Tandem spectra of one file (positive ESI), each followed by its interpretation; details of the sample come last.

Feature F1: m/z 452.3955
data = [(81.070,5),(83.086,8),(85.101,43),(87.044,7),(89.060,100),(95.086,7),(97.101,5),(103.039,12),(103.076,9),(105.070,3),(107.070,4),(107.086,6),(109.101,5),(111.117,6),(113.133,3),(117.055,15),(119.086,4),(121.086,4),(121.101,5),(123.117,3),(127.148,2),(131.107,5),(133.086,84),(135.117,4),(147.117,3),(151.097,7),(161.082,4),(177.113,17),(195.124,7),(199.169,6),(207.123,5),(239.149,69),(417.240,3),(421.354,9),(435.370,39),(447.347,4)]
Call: Fragment formulas: 435.370 C24H51O6+, 239.149 C10H23O6+, 117.055 C5H9O3+, 103.076 C5H11O2+, 103.039 C4H7O3+, 85.101 C6H13+. [M+NH4]+ of C24H50O6; probably CCCCCCCCCCCCCCOCCOCCOCCOCCOCCO or a near isomer. tR 11.0 min.
Chance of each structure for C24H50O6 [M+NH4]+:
- CCCCCCCCCCCCCCOCCOCCOCCOCCOCCO, p=0.71
- not listed, p=0.29

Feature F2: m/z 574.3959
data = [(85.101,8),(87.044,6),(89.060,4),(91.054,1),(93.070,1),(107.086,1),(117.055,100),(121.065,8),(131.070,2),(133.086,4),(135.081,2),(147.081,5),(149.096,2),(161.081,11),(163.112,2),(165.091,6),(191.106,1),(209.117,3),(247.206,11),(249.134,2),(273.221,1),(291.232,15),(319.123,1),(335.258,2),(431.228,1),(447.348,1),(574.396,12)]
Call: Fragments: 291.232 C19H31O2+, 161.081 C7H13O4+, 117.055 C5H9O3+. [M+NH4]+ of C30H52O9; a weak lead is CCCCCCCCCc1ccc(OCCOCCOCCOCCOCCOCCOCC(=O)OC)cc1 or something close to it. Class: Phenol ethers. tR 10.9 min.
Chance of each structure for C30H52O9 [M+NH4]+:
- CCCCCCCCCc1ccc(OCCOCCOCCOCCOCCOCCOCC(=O)OC)cc1, p=0.41
- CCCCCCCCCc1ccc(OCCOCCOCCOCCOCCOCCOCCC(=O)O)cc1, p=0.19
- not listed, p=0.40

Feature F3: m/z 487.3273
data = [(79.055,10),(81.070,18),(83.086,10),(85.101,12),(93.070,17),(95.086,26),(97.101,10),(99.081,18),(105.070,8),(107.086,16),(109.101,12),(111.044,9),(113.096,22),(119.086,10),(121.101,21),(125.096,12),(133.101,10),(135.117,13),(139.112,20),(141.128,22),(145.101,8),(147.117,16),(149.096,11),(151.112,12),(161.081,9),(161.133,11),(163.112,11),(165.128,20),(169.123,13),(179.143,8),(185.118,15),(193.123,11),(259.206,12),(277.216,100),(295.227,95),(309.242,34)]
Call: Tentative formulas, best first: C26H47O8+ 0.86. If right, neutral C26H46O8, [M+H]+. If C26H47O8+: fragments: 309.242 C19H33O3+, 295.227 C18H31O3+, 277.216 C18H29O2+. tR 10.5 min.

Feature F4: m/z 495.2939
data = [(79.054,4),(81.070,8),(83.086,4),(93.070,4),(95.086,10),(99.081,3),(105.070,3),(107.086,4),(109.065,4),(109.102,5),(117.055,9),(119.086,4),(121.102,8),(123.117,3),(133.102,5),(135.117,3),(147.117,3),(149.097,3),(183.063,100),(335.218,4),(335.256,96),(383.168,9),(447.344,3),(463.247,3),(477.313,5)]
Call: Tentative formulas, best first: C25H44NaO8+ 0.10. Low-mass fragments fit 121.102 C9H13+, 117.055 C5H9O3+, 95.086 C7H11+. tR 11.0 min.

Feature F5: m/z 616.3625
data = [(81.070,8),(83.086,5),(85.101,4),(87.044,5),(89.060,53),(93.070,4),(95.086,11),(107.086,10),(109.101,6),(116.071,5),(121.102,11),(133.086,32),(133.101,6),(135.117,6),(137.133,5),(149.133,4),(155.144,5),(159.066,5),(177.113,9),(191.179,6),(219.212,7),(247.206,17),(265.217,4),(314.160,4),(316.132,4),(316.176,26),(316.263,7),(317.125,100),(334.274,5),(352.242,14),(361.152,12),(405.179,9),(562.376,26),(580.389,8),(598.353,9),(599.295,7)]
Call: Low-mass fragments fit 133.086 C6H13O3+, 95.086 C7H11+, 89.060 C4H9O2+. Possible markers: 133.086 (polyethylene glycol unit), 89.060 (polyethylene glycol unit). tR 10.9 min.

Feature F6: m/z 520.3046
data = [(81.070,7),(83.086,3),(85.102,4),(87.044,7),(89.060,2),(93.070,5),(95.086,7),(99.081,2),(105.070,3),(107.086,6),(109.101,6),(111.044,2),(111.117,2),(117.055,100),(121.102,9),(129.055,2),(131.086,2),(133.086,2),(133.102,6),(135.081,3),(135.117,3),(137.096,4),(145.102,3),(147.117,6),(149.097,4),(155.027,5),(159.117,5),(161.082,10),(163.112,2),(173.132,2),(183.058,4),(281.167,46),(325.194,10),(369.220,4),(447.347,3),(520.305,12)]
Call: Peaks explained: 325.194 C18H30O3P+, 161.082 C7H13O4+, 117.055 C5H9O3+. Best ion formula, uncertain: C25H47NO8P+. Class: Glycerophospholipids. tR 11.1 min.

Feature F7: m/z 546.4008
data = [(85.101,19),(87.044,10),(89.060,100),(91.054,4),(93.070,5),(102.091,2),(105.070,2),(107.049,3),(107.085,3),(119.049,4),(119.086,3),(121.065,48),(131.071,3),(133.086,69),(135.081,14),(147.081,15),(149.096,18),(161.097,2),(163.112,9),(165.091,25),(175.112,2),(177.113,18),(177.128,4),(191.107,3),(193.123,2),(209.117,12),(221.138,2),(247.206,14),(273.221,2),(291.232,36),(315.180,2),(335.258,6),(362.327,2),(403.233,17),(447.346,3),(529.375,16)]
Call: Fragments: 291.232 C19H31O2+, 165.091 C10H13O2+, 121.065 C8H9O+. [M+NH4]+ of C29H52O8; a weak lead is CCCCCCCCCc1ccc(OCCOCCOCCOCCOCCOCCOCCO)cc1 or something close to it. Class: Benzene and substituted derivatives. tR 10.7 min.
Chance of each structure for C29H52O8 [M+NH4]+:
- CCCCCCCCCc1ccc(OCCOCCOCCOCCOCCOCCOCCO)cc1, p=0.22
- CCCCCCC(C)(C)c1ccc(OCCOCCOCCOCCOCCOCCOCCO)cc1, p=0.18
- not listed, p=0.60

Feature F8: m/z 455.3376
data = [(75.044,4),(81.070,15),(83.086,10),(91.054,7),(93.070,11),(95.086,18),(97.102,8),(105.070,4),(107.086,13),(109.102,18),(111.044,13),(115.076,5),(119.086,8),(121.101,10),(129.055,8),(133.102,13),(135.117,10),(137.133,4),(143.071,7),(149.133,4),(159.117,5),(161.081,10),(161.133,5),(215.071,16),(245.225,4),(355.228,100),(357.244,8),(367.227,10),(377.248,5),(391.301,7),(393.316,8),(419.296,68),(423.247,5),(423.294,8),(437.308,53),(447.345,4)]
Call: Best ion formula, uncertain: C26H47O6+. tR 11.0 min.

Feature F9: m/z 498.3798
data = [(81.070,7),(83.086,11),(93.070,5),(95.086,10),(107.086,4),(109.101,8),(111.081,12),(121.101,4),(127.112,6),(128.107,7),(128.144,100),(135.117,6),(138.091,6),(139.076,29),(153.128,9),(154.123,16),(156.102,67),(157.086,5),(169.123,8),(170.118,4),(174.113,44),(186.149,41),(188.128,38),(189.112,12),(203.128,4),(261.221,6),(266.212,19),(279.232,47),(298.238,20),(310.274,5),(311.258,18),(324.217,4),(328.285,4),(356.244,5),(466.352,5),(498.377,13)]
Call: Peaks explained: 279.232 C18H31O2+, 156.102 C8H14NO2+, 128.144 C8H18N+. C28H52NO6+; most likely C28H51NO6 as [M+H]+. No structure assigned. Class: Fatty Acyls. tR 10.7 min.

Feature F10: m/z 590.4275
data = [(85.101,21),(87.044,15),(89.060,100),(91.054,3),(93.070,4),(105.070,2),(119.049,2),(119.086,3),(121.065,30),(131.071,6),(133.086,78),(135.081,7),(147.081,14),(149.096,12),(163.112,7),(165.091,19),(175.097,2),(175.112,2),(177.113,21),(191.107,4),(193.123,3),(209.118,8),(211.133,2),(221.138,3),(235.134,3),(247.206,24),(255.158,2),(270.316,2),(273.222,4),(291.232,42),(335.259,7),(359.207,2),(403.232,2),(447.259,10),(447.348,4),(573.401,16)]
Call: Assigned ions: 291.232 C19H31O2+, 247.206 C17H27O+, 121.065 C8H9O+, 85.101 C6H13+. [M+NH4]+ of C31H56O9; a weak lead is CCCCCCCCCc1ccc(OCCOCCOCCOCCOCCOCCOCCOCCO)cc1 or something close to it. Class: Phenol ethers. tR 10.7 min.
Chance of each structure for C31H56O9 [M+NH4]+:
- CCCCCCCCCc1ccc(OCCOCCOCCOCCOCCOCCOCCOCCO)cc1, p=0.30
- CCCCCCC(C)(C)c1ccc(OCCOCCOCCOCCOCCOCCOCCOCCO)cc1, p=0.20
- not listed, p=0.50

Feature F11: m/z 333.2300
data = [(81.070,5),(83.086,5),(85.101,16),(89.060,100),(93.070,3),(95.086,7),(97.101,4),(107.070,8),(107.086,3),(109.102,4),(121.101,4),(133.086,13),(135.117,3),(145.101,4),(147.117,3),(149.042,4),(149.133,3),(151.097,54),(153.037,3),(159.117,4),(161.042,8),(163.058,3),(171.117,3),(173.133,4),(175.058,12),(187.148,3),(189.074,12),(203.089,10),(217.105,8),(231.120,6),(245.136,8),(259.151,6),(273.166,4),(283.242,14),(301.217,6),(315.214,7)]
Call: Low-mass fragments fit 133.086 C6H13O3+, 89.060 C4H9O2+, 85.101 C6H13+. Possible markers: 89.060 (polyethylene glycol unit). tR 11.1 min.

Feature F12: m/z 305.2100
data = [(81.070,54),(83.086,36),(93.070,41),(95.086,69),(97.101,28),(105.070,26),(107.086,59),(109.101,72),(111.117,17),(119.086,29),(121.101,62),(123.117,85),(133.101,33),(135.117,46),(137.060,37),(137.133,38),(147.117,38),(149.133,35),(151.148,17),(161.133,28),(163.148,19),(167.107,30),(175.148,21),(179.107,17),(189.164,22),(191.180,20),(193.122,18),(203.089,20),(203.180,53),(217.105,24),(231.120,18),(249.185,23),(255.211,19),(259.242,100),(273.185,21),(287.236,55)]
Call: Best ion formula, uncertain: C19H29O3+. A better scan would help confirm this. tR 10.5 min.

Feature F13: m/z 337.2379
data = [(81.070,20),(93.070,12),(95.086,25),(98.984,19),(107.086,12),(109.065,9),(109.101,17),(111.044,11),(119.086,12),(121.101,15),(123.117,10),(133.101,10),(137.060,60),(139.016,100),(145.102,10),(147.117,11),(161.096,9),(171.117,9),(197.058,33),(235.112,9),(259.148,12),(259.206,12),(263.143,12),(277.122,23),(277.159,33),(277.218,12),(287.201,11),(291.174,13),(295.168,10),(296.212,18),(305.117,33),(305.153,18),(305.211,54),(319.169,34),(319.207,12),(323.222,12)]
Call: Ion formula C20H33O4+; adduct and structure open. A better scan would help confirm this. tR 10.5 min.

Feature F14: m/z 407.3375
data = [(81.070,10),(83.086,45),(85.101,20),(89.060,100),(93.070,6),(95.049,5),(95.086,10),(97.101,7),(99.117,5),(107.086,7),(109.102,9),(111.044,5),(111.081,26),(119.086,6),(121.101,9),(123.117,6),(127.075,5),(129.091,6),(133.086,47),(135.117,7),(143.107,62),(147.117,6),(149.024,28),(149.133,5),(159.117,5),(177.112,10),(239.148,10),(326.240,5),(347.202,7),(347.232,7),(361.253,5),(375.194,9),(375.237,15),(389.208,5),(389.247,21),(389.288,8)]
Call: Fragments: 143.107 C8H15O2+, 111.081 C7H11O+, 83.086 C6H11+. [M+H]+ of C22H46O6; a weak lead is Laureth-5, CCCCCCCCCCCCOCCOCCOCCOCCOCCO or something close to it. Class: Organooxygen compounds. tR 10.9 min.

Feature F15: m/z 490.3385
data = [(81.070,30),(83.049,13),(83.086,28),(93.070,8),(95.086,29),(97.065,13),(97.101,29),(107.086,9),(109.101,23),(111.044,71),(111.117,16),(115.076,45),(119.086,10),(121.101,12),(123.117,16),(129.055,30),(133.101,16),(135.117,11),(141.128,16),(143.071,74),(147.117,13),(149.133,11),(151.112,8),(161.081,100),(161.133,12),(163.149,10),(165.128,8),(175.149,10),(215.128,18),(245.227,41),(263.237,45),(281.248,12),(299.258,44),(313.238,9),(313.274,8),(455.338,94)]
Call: C25H48NO8+; most likely C25H44O8 as [M+NH4]+. No structure assigned. A better scan would help confirm this. tR 11.0 min.

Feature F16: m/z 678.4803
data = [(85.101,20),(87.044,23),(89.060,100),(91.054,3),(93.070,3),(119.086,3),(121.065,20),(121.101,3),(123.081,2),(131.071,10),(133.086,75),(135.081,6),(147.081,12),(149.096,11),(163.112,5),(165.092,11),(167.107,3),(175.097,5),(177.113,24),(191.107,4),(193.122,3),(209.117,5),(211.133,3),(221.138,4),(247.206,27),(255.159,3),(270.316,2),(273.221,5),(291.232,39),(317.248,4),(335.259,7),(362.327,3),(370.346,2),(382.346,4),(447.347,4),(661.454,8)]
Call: Peaks explained: 133.086 C6H13O3+, 89.060 C4H9O2+. [M+NH4]+ of C35H64O11; a weak lead is CCCCCCCCCc1ccc(OCCOCCOCCOCCOCCOCCOCCOCCOCCOCCO)cc1 or something close to it. Class: Phenol ethers. tR 10.6 min.
Chance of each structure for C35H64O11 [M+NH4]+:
- CCCCCCCCCc1ccc(OCCOCCOCCOCCOCCOCCOCCOCCOCCOCCO)cc1, p=0.18
- CCCCCCC(C)(C)c1ccc(OCCOCCOCCOCCOCCOCCOCCOCCOCCOCCO)cc1, p=0.14
- CC(C)CC(C)CC(C)c1ccc(OCCOCCOCCOCCOCCOCCOCCOCCOCCOCCO)cc1, p=0.06
- not listed, p=0.62

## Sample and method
Source given for the study: environmental samples
MS platform: Q Exactive
Run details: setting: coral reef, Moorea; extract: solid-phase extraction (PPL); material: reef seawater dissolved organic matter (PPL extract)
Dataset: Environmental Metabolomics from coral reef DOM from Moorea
